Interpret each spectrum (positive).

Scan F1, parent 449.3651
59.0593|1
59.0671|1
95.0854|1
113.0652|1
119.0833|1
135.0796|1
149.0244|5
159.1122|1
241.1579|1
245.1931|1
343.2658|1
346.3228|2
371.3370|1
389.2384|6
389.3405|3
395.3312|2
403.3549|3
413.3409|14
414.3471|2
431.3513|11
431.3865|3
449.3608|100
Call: Ion formula probably C28H49O4+. RT = 2.3 min.
Chance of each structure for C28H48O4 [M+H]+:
- CC(C)C(C)CCC(C)C1CCC2C(CC(=O)O)C(C3(C)CCC(O)CC3=O)CCC12C 0.08
- CC(C)CCCC(C)C1CCC2C3C4OCC5(CCC(O)CC5(O)C4(C)O)C3CCC12C 0.06
- ergost-7-ene-3beta, 5alpha, 6beta, 9alpha-tetrol, CC(C)C(C)CCC(C)C1CCC2C3=CC(O)C4(O)CC(O)CCC4(C)C3(O)CCC21C 0.04
- none of these 0.82
Fragment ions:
- m/z 135.0796 C9H11O+
- m/z 241.1579 C17H21O+
- m/z 346.3228 C24H42O+•
- m/z 389.3405 C26H45O2+ (loss of C2H4O2)
- m/z 395.3312 C28H43O+ (loss of 3 H2O)
- m/z 403.3549 C27H47O2+ (loss of CH2O2)
- m/z 413.3409 C28H45O2+ (loss of 2 H2O)
- m/z 431.3513 C28H47O3+ (loss of H2O)
- m/z 449.3608 precursor

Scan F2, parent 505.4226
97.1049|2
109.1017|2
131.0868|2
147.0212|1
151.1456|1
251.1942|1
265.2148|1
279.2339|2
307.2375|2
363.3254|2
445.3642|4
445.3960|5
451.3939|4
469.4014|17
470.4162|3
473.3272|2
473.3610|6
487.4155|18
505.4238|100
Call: Neutral losses: 2 H2O to 469.4014. Small ions: 109.1017 C8H13+. RT = 2.9 min

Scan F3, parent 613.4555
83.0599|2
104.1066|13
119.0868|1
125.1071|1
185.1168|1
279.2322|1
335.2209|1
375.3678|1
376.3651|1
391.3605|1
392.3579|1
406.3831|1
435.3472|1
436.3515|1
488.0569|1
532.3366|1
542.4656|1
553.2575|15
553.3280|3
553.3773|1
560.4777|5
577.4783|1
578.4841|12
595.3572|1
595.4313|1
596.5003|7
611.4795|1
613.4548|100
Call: Small ions: 125.1071 C7H13N2+, 104.1066 C5H14NO+, 83.0599 C4H7N2+. Commonly read as 104.1066 (choline), though other structures fit. RT = 2.1 min

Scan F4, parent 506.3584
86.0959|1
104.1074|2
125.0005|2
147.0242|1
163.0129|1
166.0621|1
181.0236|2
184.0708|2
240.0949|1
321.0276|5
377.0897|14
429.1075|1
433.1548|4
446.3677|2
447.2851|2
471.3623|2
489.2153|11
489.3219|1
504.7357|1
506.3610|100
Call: C26H53NO6P+; most likely C26H52NO6P as [M+H]+. No structure assigned. RT = 2.3 min

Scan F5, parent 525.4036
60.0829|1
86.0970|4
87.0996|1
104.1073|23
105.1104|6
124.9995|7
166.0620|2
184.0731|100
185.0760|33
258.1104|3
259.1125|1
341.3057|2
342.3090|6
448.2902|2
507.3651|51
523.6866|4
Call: Small ions: 104.1073 C5H14NO+. Commonly read as 104.1073 (choline), though other structures fit. Tentative formulas, best first: C26H58N2O6P+ (78% of fragment height). RT = 2.4 min

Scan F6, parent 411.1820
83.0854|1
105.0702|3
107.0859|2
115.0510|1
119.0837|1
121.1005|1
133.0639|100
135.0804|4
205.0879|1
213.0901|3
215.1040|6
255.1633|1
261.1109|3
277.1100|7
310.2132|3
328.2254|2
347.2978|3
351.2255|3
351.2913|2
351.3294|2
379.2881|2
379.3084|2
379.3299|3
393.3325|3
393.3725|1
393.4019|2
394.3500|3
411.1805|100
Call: Tentative formulas, best first: C20H28KN4O3+ (64% of fragment height); C25H23N4O2+ (56% of fragment height). Top candidate: [M+K]+ of C20H28N4O3. Assuming C20H28KN4O3+: assigned ions: 277.1100 C16H18KN2+, 215.1040 C9H20KO3+, 135.0804 C9H11O+, 133.0639 C9H9O+. RT = 2.8 min

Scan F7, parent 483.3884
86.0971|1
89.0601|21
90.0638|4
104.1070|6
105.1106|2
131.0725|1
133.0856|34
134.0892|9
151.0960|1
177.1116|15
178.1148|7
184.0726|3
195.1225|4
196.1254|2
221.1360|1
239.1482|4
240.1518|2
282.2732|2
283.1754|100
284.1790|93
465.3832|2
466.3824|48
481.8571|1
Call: Small ions: 104.1070 C5H14NO+, 89.0601 C4H9O2+. Commonly read as 89.0601 (polyethylene glycol unit), though other structures fit. RT = 2.1 min

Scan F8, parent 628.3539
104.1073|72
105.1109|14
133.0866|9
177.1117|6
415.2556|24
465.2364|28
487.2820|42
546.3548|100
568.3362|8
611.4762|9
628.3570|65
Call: Small ions: 104.1073 C5H14NO+. Commonly read as 104.1073 (choline), though other structures fit. Tentative formulas, best first: C32H56NO7P2+ (87% of fragment height). RT = 2.4 min

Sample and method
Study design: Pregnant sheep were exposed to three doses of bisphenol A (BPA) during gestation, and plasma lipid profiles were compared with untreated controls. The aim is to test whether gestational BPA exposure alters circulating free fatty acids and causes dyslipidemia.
Sample: run type: pooled QC
Project: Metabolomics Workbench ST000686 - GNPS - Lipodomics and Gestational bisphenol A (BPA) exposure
